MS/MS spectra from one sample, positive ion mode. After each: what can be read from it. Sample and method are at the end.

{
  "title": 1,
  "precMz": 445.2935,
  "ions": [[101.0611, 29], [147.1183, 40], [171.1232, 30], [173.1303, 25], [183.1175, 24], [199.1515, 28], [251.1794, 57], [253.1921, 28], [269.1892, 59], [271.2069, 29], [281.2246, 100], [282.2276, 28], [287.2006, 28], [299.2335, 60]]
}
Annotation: Ion formula probably C27H41O5+. Another ion of the same compound would help confirm this. RT = 4.1 min

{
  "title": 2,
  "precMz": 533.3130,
  "ions": [[145.1028, 26, "C8H17S+"], [147.1184, 20], [211.1475, 20, "C16H19+"], [225.1643, 22, "C17H21+"], [229.1598, 23], [253.1938, 21, "C19H25+"], [255.2094, 24, "C19H27+"], [363.3029, 34], [381.3135, 88], [382.3168, 21], [399.3251, 100, "C24H47O2S+"], [400.3297, 33], [461.2715, 57, "C27H41O4S+ loss of H8O4"], [479.2802, 38, "C27H43O5S+ loss of 3 H2O"]]
}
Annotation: Tentatively 5b-Cyprinol sulfate, CC(CCCC(CO)COS(=O)(=O)O)C1CCC2C3C(O)CC4CC(O)CCC4(C)C3CC(O)C12C or a related isomer (C27H48O8S, [M+H]+). RT = 4.7 min

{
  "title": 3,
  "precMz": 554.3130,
  "ions": [[126.0236, 48], [145.1026, 18], [154.0882, 28], [208.0654, 37, "C7H14NO4S+"], [218.0496, 14, "C8H12NO4S+"], [236.0587, 100, "C8H14NO5S+"], [253.1960, 43], [267.1737, 15, "C19H23O+"], [271.2062, 22], [393.2777, 23], [395.2905, 17, "C27H39O2+"], [502.2997, 14], [518.2968, 18, "C29H44NO5S+ loss of 2 H2O"], [520.3032, 18]]
}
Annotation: Ion formula C29H48NO7S+; adduct and structure open. A better scan would help confirm this. RT = 4.5 min

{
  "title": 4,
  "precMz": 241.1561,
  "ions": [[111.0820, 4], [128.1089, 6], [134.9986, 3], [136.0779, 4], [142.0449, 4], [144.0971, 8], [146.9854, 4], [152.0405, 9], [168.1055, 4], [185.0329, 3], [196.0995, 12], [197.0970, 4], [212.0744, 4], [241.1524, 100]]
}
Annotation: Ion formula C12H21N2O3+; adduct and structure open. A better scan would help confirm this. RT = 0.4 min

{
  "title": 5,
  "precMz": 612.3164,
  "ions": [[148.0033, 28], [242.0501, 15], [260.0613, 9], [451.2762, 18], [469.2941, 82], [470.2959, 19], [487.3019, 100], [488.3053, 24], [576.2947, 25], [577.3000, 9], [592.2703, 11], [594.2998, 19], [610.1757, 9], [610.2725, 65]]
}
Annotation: C29H51NNaO9S+; most likely C29H51NO9S as [M+Na]+. No structure assigned. RT = 4.1 min

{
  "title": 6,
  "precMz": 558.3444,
  "ions": [[126.0234, 50], [145.1047, 56, "C8H17S+"], [159.1167, 48, "C12H15+"], [213.1674, 68, "C13H25S+"], [227.1759, 49], [239.1810, 30], [241.1945, 33, "C18H25+"], [250.1138, 39], [253.1943, 100, "C19H25+"], [254.2004, 28], [255.2069, 47], [379.3012, 88], [504.3117, 65, "C29H46NO4S+ loss of 3 H2O"], [505.3165, 32]]
}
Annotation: Tentatively CC(CCCC(C)C1CCC2C3C(O)CC4CC(O)CCC4(C)C3CC(O)C12C)C(=O)NCCS(=O)(=O)O or a related isomer (C29H51NO7S, [M+H]+). Class: Steroids and steroid derivatives. RT = 4.1 min.
Candidates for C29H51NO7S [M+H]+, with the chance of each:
- CC(CCCC(C)C1CCC2C3C(O)CC4CC(O)CCC4(C)C3CC(O)C12C)C(=O)NCCS(=O)(=O)O: 44%
- other: 56%

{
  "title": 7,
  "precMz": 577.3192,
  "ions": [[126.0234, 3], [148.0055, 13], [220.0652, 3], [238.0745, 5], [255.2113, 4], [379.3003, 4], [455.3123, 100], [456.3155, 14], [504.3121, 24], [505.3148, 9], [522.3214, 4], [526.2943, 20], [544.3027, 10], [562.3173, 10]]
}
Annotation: Ion formula probably C30H50NaO7S+. Another ion of the same compound would help confirm this. RT = 4.8 min

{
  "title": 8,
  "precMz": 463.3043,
  "ions": [[101.0600, 17, "C5H9O2+"], [143.0869, 18], [147.1176, 23, "C11H15+"], [169.1037, 17], [173.1331, 27, "C13H17+"], [185.1328, 17, "C14H17+"], [187.1499, 23], [209.1217, 28], [251.1797, 73, "C19H23+"], [269.1913, 53, "C19H25O+"], [281.2272, 100, "C21H29+"], [282.2286, 21], [287.2020, 17, "C19H27O2+"], [299.2347, 46, "C21H31O+"]]
}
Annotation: Ion formula probably C27H43O6+. RT = 4.1 min

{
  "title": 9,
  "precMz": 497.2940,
  "ions": [[147.1169, 37, "C11H15+"], [157.1007, 47, "C12H13+"], [185.1322, 42, "C14H17+"], [199.1504, 61, "C12H23S+"], [211.1470, 100, "C16H19+"], [213.1626, 33, "C16H21+"], [229.1606, 48], [251.1823, 35, "C16H27S+"], [252.1872, 54], [253.1951, 72, "C19H25+"], [271.2012, 56], [363.3040, 29, "C24H43S+"], [381.3192, 48, "C24H45OS+"], [461.2662, 39]]
}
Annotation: Ion formula probably C27H45O6S+. RT = 4.6 min

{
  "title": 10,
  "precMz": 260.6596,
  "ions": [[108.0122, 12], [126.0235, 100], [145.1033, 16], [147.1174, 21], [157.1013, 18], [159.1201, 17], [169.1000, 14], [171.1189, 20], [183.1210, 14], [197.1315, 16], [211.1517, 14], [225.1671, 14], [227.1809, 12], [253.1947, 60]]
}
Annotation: No annotation. RT = 4.3 min

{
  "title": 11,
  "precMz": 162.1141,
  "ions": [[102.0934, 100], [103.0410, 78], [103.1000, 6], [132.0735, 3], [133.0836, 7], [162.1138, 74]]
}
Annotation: Neutral losses: C3H9N to 103.0410, C2H4O2 to 102.0934. RT = 0.3 min

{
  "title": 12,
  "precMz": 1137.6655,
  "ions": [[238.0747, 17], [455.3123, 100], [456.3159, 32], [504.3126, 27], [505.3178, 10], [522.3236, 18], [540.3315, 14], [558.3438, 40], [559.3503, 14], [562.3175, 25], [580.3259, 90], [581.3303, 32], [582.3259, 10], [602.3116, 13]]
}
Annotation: Ion formula probably C58H102N2NaO14S2+. A better scan would help confirm this. Much of the strong signal is not assigned to this ion. RT = 4.7 min

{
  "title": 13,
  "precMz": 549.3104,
  "ions": [[126.0197, 14], [208.0639, 26], [227.1425, 18, "C16H19O+"], [253.1562, 19, "C18H21O+"], [269.1799, 13], [317.2250, 16], [335.2363, 100, "C24H31O+"], [336.2407, 37], [353.2495, 24], [378.1739, 18], [460.2485, 71], [461.2594, 16, "C23H41O7S+ loss of C4H8O2"], [516.2101, 16], [534.2243, 24]]
}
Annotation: Ion formula probably C27H49O9S+. Another ion of the same compound would help confirm this. RT = 4.0 min

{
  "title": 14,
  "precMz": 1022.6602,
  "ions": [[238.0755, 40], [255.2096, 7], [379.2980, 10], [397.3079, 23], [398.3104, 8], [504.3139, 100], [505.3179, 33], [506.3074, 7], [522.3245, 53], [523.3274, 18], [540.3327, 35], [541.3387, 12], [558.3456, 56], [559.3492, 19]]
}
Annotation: Ion formula probably C56H93N3NaO12+. Another ion of the same compound would help confirm this. RT = 4.8 min

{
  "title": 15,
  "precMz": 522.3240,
  "ions": [[126.0226, 37, "C2H8NO3S+"], [145.1019, 100, "C11H13+"], [157.1045, 39, "C9H17S+"], [159.1206, 61, "C9H19S+"], [173.1338, 39, "C13H17+"], [197.1279, 23], [199.1517, 37, "C12H23S+"], [241.1972, 42, "C15H29S+"], [250.1147, 31], [253.1936, 77, "C19H25+"], [271.1905, 31, "C15H27O4+"], [379.2999, 35], [504.3153, 53, "C29H46NO4S+ loss of H2O"], [505.3200, 27]]
}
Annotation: C29H48NO5S+; most likely C29H51NO7S as [M+H-2H2O]+. No structure assigned. Class: Steroids and steroid derivatives. RT = 4.4 min.
Candidates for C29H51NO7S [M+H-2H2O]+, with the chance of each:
- CC(CCCC(C)C1CCC2C3C(O)CC4CC(O)CCC4(C)C3CC(O)C12C)C(=O)NCCS(=O)(=O)O: 45%
- other: 55%

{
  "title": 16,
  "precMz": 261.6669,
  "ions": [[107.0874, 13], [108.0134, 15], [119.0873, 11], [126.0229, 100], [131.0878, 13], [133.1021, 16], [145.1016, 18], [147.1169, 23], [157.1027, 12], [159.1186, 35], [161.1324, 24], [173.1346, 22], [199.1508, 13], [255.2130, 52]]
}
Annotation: Unknown. RT = 4.6 min

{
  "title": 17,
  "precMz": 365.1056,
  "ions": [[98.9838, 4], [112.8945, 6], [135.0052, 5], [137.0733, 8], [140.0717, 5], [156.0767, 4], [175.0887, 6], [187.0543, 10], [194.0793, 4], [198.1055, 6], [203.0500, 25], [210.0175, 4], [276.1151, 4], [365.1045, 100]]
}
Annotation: Ion formula C12H22NaO11+; adduct and structure open. A better scan would help confirm this. RT = 0.3 min

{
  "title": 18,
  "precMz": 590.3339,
  "ions": [[126.0211, 100, "C2H8NO3S+"], [236.0610, 52], [238.0747, 62, "C8H16NO5S+"], [248.0965, 42, "C10H18NO4S+"], [251.1827, 47], [253.1914, 81], [255.2103, 50, "C19H27+"], [267.1750, 55], [271.2072, 51], [281.2243, 56, "C21H29+"], [375.2641, 46, "C27H35O+"], [393.2804, 64], [411.2888, 83], [518.2969, 51, "C29H44NO5S+ loss of H8O4"]]
}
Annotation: C29H52NO9S+; most likely C29H51NO9S as [M+H]+. No structure assigned. Class: Steroids and steroid derivatives. RT = 4.0 min

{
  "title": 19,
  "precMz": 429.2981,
  "ions": [[101.0627, 15], [145.1053, 26], [147.1180, 10, "C11H15+"], [157.1030, 9], [159.1203, 17], [171.1168, 10, "C13H15+"], [189.1672, 19], [199.1439, 10], [253.1951, 100, "C19H25+"], [254.2000, 9], [271.2074, 64, "C19H27O+"], [272.2123, 14], [283.2492, 16], [411.2897, 9, "C27H39O3+ loss of H2O"]]
}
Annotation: Ion formula probably C27H41O4+. Another ion of the same compound would help confirm this. RT = 4.4 min

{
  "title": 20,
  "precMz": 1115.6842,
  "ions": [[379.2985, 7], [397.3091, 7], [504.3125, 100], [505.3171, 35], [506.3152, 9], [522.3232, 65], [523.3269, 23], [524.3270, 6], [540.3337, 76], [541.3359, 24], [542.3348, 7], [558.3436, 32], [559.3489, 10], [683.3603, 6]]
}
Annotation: Ion formula C58H103N2O14S2+; adduct and structure open. Much of the strong signal is not assigned to this ion. RT = 4.6 min

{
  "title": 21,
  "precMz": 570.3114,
  "ions": [[126.0222, 29], [157.0990, 14], [159.1175, 14, "C12H15+"], [184.0732, 18, "C5H15NO4P+"], [208.0632, 39], [218.0534, 22], [220.0623, 14], [236.0598, 100], [250.1117, 17], [251.1802, 25, "C19H23+"], [253.1960, 48, "C19H25+"], [269.1835, 24], [271.2054, 81, "C19H27O+"], [502.2950, 17, "C25H45NO7P+ loss of C4H4O"]]
}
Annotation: Ion formula probably C29H49NO8P+. A better scan would help confirm this. RT = 3.9 min

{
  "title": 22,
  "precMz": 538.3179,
  "ions": [[126.0238, 16], [148.0054, 100, "C4H6NO3S+"], [220.0645, 29, "C8H14NO4S+"], [250.1098, 18, "C10H20NO4S+"], [253.1958, 47], [255.2098, 18, "C19H27+"], [271.2069, 16], [395.2532, 23], [413.2627, 39], [484.2464, 49], [485.2536, 13], [502.2581, 28], [504.3158, 15], [520.2801, 15]]
}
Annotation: Ion formula probably C29H48NO6S+. Class: Steroids and steroid derivatives. A better scan would help confirm this. RT = 4.1 min

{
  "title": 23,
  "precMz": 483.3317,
  "ions": [[159.1195, 43], [197.1273, 38], [199.1487, 36, "C15H19+"], [213.1641, 56, "C16H21+"], [251.1807, 39, "C19H23+"], [253.1953, 72, "C19H25+"], [255.2070, 68], [269.1924, 53], [271.2053, 52], [283.2428, 40], [367.2998, 58, "C26H39O+"], [385.3082, 39, "C26H41O2+ loss of CH6O5"], [411.2851, 100, "C27H39O3+ loss of H8O4"], [412.2995, 35]]
}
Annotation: Ion formula probably C27H47O7+. RT = 4.5 min

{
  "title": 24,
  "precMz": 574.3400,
  "ions": [[126.0238, 79], [145.1032, 29, "C8H17S+"], [211.1495, 25], [220.0659, 45], [238.0742, 69, "C8H16NO5S+"], [248.0948, 40, "C10H18NO4S+"], [250.1103, 25, "C10H20NO4S+"], [253.1948, 66, "C19H25+"], [271.2054, 56, "C19H27O+"], [377.2856, 65], [395.2932, 45, "C27H39O2+"], [502.2959, 100, "C29H44NO4S+ loss of H8O4"], [503.2994, 36], [520.3087, 32, "C29H46NO5S+ loss of 3 H2O"]]
}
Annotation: Likely CC(CCC(O)C(C)C(=O)NCCS(=O)(=O)O)C1CCC2C3C(O)CC4CC(O)CCC4(C)C3CC(O)C12C or a close isomer (C29H51NO8S, [M+H]+). RT = 3.9 min

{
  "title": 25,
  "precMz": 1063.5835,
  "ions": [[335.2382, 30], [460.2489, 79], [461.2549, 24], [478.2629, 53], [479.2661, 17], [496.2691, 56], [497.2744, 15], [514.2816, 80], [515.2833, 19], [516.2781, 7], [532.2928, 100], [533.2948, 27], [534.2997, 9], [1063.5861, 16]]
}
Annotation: Ion formula C52H91N2O16S2+; adduct and structure open. RT = 4.0 min

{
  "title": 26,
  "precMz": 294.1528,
  "ions": [[98.0998, 13], [159.0000, 7], [159.0211, 8], [161.0735, 14], [172.0859, 8], [176.0647, 8], [203.0558, 19], [212.1227, 20], [230.1389, 100, "C11H20NO4+ loss of CH2O2 + H2O"], [231.1191, 8], [231.1416, 17], [258.0875, 8], [258.1353, 36, "C12H20NO5+ loss of 2 H2O"], [276.1418, 19, "C12H22NO6+ loss of H2O"]]
}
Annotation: C12H24NO7+; most likely C12H23NO7 as [M+H]+. No structure assigned. RT = 0.4 min

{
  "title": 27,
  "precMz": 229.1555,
  "ions": [[96.0805, 14, "C6H10N+"], [98.0635, 6], [114.0573, 6], [116.0741, 9], [124.0760, 5, "C7H10NO+"], [126.0681, 6], [135.0891, 6], [138.0751, 5], [142.0619, 12], [142.0860, 74, "C7H12NO2+ loss of C4H9NO"], [143.0915, 16], [150.9666, 6], [151.0956, 6], [229.1546, 100, "precursor"]]
}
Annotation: [M+H]+ of C11H20N2O3; best candidate, uncertain: Tmap, CC(C(=O)N1CCCC1C(=O)[O-])[N+](C)(C)C. A better scan would help confirm this. RT = 0.4 min.
Candidates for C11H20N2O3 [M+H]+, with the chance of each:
- Tmap, CC(C(=O)N1CCCC1C(=O)[O-])[N+](C)(C)C: 67%
- other: 33%

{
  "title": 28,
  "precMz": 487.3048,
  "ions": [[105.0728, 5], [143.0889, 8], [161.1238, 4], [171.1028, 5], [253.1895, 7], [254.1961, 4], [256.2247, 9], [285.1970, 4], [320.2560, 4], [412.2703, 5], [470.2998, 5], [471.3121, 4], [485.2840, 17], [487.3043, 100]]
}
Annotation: Ion formula probably C27H44NaO6+. Another ion of the same compound would help confirm this. RT = 4.5 min

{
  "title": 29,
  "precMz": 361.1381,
  "ions": [[145.1068, 12], [199.0937, 14], [199.1214, 38, "C13H15N2+"], [200.0911, 17, "C9H14NO4+"], [213.1053, 17], [227.1186, 27, "C14H15N2O+"], [241.1002, 15], [255.1145, 50, "C15H15N2O2+"], [258.1016, 14], [271.1105, 15], [273.1185, 100], [274.1250, 18], [283.1062, 28, "C16H15N2O3+ loss of C2H6O3"], [301.1190, 30, "C16H17N2O4+ loss of C2H4O2"]]
}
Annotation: C18H21N2O6+; most likely C18H20N2O6 as [M+H]+. No structure assigned. RT = 3.1 min

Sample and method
Source given for the study: animalia
MS platform: maXis
Preparation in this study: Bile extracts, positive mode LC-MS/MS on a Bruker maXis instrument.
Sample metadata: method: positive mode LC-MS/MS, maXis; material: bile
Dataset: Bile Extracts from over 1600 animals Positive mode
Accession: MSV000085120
